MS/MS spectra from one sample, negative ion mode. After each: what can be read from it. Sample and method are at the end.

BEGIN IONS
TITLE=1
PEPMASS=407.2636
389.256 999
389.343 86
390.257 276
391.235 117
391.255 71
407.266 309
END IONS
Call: Ion formula probably C20H39O8-. This scan alone may not settle the call. RT = 8.8 min.
Peak formulas, by exact mass: 407.266 precursor; 391.235 C19H35O8- (loss of CH4); 389.256 C20H37O7- (loss of H2O)

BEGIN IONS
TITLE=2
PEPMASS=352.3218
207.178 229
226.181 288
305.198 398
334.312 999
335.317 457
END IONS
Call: Ion C22H42NO2-, likely [M-H]- of C22H43NO2; structure open. RT = 8.7 min.
Peak formulas, by exact mass: 334.312 C22H40NO- (loss of H2O); 226.181 C13H24NO2- (loss of C9H18)

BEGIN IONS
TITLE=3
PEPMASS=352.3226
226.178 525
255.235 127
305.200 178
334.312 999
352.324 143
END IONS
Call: The ion is C22H42NO2-. This scan alone may not settle the call. RT = 8.8 min.
Peak formulas, by exact mass: 352.324 precursor; 334.312 C22H40NO- (loss of H2O)

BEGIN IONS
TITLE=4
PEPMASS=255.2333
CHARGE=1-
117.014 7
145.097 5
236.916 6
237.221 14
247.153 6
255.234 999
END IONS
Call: The ion is C16H31O2-. This scan alone may not settle the call. RT = 9.0 min

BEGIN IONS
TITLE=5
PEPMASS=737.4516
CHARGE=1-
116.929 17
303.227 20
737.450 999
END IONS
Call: Ion formula probably C37H69O12S-. This scan alone may not settle the call. RT = 9.2 min

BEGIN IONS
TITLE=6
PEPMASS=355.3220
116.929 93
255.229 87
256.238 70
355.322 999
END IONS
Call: The ion is C22H43O3-. This scan alone may not settle the call. RT = 9.0 min

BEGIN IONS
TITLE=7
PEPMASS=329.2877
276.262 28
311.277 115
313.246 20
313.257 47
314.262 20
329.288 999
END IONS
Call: Ion formula probably C20H41OS-. This scan alone may not settle the call. RT = 9.0 min.
Peak formulas, by exact mass: 329.288 precursor; 313.257 C19H37OS- (loss of CH4); 311.277 C20H39S- (loss of H2O)

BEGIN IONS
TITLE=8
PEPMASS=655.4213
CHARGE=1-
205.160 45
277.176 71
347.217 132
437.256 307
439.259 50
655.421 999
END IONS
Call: Ion C39H59O8-, likely [M-H]- of C39H60O8; structure open. Likely class: Benzene and substituted derivatives. This scan alone may not settle the call. RT = 9.1 min.
Structure candidates for C39H60O8 [M-H]-, most likely first: CC(C)(C)c1cc(CCC(=O)OCC(CO)(CO)COC(=O)CCc2cc(C(C)(C)C)c(O)c(C(C)(C)C)c2)cc(C(C)(C)C)c1O: 0.32; CC(C)(C)c1cc(CCC(=O)OCOCCCOCOC(=O)CCc2cc(C(C)(C)C)c(O)c(C(C)(C)C)c2)cc(C(C)(C)C)c1O: 0.04; CC(COCOC(=O)CCc1cc(C(C)(C)C)c(O)c(C(C)(C)C)c1)OCOC(=O)CCc1cc(C(C)(C)C)c(O)c(C(C)(C)C)c1: 0.03; CC(C)(C)c1cc(CCC(=O)OCC(C)(COC(=O)CCc2cc(C(C)(C)C)c(O)c(C(C)(C)C)c2)C(O)O)cc(C(C)(C)C)c1O: 0.03; none of these: 0.58
Peak formulas, by exact mass: 655.421 precursor; 437.256 C24H37O7-; 205.160 C14H21O-

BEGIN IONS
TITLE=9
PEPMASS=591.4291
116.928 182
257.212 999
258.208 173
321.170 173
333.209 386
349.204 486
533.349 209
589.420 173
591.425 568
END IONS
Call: Ranked ion formulas (unconfirmed): C35H59O7- (72% of fragment height). RT = 9.3 min

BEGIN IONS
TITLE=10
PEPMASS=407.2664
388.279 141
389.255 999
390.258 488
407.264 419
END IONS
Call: The ion is C20H39O8-. This scan alone may not settle the call. RT = 9.3 min.
Peak formulas, by exact mass: 407.264 precursor; 389.255 C20H37O7- (loss of H2O)

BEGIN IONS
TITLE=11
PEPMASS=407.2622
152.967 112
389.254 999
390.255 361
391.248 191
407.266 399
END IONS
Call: Ion formula probably C24H39O3S-. This scan alone may not settle the call. RT = 9.3 min

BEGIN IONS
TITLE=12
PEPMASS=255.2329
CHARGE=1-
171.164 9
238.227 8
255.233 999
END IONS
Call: The ion is C16H31O2-. This scan alone may not settle the call. RT = 9.0 min

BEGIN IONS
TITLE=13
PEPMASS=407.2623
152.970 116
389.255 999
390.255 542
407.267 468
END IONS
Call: Ion formula probably C24H39O3S-. This scan alone may not settle the call. RT = 9.0 min

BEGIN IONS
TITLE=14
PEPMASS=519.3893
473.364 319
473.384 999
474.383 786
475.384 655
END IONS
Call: The ion is C28H55O8-. This scan alone may not settle the call. Much of the strong signal is not assigned to this ion. RT = 9.1 min

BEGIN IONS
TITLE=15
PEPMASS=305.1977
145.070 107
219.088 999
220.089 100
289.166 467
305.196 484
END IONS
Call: Ion formula probably C15H29O6-. This scan alone may not settle the call. RT = 8.8 min.
Peak formulas, by exact mass: 305.196 precursor; 289.166 C14H25O6- (loss of CH4); 219.088 C9H15O6- (loss of C6H14)

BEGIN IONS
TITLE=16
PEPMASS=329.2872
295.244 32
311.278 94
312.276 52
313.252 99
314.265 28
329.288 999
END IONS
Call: Ion formula probably C20H41OS-. This scan alone may not settle the call. RT = 9.0 min

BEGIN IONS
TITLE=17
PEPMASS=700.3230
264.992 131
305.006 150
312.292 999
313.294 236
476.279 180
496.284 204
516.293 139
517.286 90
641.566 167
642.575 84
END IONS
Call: Ranked ion formulas (unconfirmed): C40H47FN3O5S- (84% of fragment height). RT = 9.0 min

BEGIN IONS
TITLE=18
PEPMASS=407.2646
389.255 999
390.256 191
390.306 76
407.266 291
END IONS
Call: Ion formula probably C20H39O8-. RT = 9.1 min.
Peak formulas, by exact mass: 407.266 precursor; 389.255 C20H37O7- (loss of H2O)

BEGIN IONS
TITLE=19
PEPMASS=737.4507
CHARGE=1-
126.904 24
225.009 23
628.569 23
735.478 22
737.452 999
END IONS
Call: Ion formula probably C37H69O12S-. This scan alone may not settle the call. RT = 9.2 min

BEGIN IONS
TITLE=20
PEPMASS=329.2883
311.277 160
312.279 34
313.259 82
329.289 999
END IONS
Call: Ion formula probably C20H41OS-. This scan alone may not settle the call. RT = 8.8 min.
Peak formulas, by exact mass: 329.289 precursor; 311.277 C20H39S- (loss of H2O)

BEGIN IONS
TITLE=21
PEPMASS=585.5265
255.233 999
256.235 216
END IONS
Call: Ranked ion formulas (unconfirmed): C39H69O3- (55% of fragment height). Top candidate: [M-H]- of C39H70O3. RT = 9.0 min

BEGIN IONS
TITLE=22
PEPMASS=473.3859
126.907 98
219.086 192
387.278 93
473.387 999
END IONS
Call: Ion formula probably C27H53O6-. Another ion of the same compound would help confirm this. RT = 9.0 min

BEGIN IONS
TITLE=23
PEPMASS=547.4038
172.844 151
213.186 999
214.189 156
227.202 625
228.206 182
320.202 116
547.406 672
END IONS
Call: Ranked ion formulas (unconfirmed): C30H59O6S- (64% of fragment height). RT = 9.5 min

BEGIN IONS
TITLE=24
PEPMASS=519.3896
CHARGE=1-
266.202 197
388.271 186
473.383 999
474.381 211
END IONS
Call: The ion is C28H55O8-. This scan alone may not settle the call. RT = 9.4 min.
Peak formulas, by exact mass: 473.383 C27H53O6- (loss of CH2O2)

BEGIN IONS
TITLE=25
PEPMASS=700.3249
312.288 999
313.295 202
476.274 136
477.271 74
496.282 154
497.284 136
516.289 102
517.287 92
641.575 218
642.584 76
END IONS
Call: No confident match or formula. RT = 9.0 min

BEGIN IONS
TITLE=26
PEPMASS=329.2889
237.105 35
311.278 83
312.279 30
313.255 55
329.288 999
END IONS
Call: Ion formula probably C20H41OS-. This scan alone may not settle the call. RT = 8.9 min

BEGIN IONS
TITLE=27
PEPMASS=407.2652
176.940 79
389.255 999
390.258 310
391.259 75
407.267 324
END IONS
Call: Ion formula probably C20H39O8-. This scan alone may not settle the call. RT = 8.7 min.
Peak formulas, by exact mass: 407.267 precursor; 389.255 C20H37O7- (loss of H2O)

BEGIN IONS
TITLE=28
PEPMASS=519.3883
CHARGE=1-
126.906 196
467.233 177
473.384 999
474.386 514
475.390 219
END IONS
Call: The ion is C28H55O8-. This scan alone may not settle the call. Much of the strong signal is not assigned to this ion. RT = 9.3 min

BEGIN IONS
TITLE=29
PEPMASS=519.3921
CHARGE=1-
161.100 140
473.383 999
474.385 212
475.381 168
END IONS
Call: The ion is C28H55O8-. This scan alone may not settle the call. RT = 9.3 min.
Peak formulas, by exact mass: 473.383 C27H53O6- (loss of CH2O2)

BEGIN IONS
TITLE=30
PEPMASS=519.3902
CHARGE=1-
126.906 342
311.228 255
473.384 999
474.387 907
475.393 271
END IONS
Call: Ion formula probably C28H55O8-. This scan alone may not settle the call. Much of the strong signal is not assigned to this ion. RT = 9.4 min

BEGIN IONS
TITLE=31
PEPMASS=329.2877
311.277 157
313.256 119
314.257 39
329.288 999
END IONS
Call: Ion formula probably C20H41OS-. This scan alone may not settle the call. RT = 8.9 min.
Peak formulas, by exact mass: 329.288 precursor; 313.256 C19H37OS- (loss of CH4); 311.277 C20H39S- (loss of H2O)

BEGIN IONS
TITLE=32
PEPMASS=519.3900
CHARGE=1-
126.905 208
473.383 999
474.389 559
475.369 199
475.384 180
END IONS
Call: The ion is C28H55O8-. This scan alone may not settle the call. RT = 9.4 min

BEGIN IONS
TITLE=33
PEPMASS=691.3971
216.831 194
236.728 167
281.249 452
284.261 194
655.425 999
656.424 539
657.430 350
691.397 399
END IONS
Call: Ion formula probably C39H60ClO8-. Another ion of the same compound would help confirm this. RT = 9.1 min

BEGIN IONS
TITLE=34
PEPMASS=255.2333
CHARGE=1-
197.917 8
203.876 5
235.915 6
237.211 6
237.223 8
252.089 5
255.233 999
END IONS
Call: Ion formula probably C16H31O2-. RT = 8.9 min

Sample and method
Species: Asparagopsis taxiformis
Instrument: Bruker timsTOF
Material: gametophyte thalli
Sampling year: 2023
Time: Summer
This injection: fractiontype: I'; site: Shikmona; month: 6
Title: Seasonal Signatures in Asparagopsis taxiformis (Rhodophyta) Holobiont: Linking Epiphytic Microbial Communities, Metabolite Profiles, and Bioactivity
